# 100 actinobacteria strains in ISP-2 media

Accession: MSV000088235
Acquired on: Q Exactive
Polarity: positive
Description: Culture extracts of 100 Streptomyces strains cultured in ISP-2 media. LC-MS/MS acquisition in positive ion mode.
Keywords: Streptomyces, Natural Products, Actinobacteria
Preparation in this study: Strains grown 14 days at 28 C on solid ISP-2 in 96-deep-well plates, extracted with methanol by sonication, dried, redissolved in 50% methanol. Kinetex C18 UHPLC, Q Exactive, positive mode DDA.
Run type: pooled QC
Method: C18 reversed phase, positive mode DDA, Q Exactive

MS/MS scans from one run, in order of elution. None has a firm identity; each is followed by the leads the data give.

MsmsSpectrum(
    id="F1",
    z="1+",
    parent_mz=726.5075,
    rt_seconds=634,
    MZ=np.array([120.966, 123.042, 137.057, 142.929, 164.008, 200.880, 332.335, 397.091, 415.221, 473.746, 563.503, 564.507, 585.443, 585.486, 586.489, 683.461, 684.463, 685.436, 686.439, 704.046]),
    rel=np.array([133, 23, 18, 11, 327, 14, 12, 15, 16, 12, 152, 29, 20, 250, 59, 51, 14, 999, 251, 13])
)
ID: Tentative composition C38H74NNaO8P+. Much of the strong signal is not assigned to this ion.

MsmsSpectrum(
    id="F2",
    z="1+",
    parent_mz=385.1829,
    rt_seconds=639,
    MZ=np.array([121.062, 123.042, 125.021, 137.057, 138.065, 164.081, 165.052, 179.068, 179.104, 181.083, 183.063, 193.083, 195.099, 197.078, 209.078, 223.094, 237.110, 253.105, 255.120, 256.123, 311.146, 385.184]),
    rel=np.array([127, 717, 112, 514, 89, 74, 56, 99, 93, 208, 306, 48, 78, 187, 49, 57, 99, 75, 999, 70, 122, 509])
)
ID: Main product ions: 255.120 C11H20NaO5+, 197.078 C8H14NaO4+, 183.063 C7H12NaO4+, 181.083 C8H14NaO3+, 137.057 C6H10NaO2+, 123.042 C5H8NaO2+. Tentative composition C17H30NaO8+.

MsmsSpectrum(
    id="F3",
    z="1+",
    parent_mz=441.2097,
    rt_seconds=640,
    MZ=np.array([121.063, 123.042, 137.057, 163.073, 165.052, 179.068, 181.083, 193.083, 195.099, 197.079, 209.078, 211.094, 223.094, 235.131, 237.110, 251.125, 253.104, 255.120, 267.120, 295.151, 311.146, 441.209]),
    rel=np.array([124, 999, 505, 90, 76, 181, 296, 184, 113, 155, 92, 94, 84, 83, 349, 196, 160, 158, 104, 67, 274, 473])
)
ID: Main product ions: 237.110 C11H18NaO4+, 181.083 C8H14NaO3+, 137.057 C6H10NaO2+, 123.042 C5H8NaO2+. C20H34NaO9+; most likely C20H34O9 as [M+Na]+. No structure assigned.

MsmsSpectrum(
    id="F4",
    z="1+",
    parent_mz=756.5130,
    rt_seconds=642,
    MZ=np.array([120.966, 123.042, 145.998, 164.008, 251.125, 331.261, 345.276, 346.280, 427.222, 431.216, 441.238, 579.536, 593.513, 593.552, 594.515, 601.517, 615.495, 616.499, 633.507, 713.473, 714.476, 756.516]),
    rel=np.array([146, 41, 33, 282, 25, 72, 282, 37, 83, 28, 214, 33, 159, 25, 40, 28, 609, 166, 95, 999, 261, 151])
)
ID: Peaks explained: 713.473 C37H71NaO9P+, 633.507 C37H70NaO6+, 615.495 C37H68NaO5+, 441.238 C21H39NaO6P+, 345.276 C21H38NaO2+, 164.008 C2H8NNaO4P+. Likely the lipid PE 34:1;O (C39H76NO9P, [M+Na]+).

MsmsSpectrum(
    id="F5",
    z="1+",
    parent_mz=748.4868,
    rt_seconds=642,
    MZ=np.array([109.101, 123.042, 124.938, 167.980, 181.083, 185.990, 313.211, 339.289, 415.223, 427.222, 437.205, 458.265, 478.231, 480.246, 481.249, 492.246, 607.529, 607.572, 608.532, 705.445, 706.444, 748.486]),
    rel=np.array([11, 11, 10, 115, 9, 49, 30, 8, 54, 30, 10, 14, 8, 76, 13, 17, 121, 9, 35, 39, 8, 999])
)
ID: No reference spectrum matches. No confident formula. Small ions: 109.101 C8H13+.

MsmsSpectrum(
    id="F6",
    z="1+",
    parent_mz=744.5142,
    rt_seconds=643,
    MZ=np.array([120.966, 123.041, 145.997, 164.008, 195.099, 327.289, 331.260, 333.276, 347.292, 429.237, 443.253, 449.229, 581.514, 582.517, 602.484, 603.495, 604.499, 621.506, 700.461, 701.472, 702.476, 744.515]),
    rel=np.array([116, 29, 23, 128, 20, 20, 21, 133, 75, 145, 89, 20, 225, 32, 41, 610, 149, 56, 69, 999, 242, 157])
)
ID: A weak lead: PE 33:0;O, C38H76NO9P, [M+Na]+.

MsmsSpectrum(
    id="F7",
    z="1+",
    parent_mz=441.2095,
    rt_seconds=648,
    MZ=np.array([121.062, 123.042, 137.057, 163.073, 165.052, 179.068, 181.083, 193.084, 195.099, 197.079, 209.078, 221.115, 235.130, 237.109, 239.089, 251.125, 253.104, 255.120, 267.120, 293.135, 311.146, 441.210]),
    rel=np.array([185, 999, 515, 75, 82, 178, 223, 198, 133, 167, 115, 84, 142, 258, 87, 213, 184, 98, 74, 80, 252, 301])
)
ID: Assigned ions: 237.109 C11H18NaO4+, 137.057 C6H10NaO2+, 123.042 C5H8NaO2+. C20H34NaO9+; most likely C20H34O9 as [M+Na]+. No structure assigned.

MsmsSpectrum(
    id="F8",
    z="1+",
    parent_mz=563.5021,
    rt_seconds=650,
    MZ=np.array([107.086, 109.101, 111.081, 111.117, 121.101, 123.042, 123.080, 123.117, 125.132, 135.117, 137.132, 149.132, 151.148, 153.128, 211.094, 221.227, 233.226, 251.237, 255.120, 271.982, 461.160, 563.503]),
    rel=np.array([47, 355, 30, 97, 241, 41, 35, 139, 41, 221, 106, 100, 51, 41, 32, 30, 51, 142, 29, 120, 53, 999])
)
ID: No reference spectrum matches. Formula candidates: C36H67O4+ 0.38. Small ions: 135.117 C10H15+, 121.101 C9H13+, 109.101 C8H13+.

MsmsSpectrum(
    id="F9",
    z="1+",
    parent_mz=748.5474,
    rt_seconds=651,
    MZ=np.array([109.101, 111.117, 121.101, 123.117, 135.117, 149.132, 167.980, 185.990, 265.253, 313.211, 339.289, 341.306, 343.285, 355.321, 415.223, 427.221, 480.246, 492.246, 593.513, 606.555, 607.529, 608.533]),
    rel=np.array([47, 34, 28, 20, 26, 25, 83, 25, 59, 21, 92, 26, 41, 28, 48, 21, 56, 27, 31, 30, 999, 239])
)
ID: Peaks explained: 607.529 C38H71O5+, 339.289 C21H39O3+, 265.253 C18H33O+, 109.101 C8H13+. Tentative composition C40H79NO9P+.
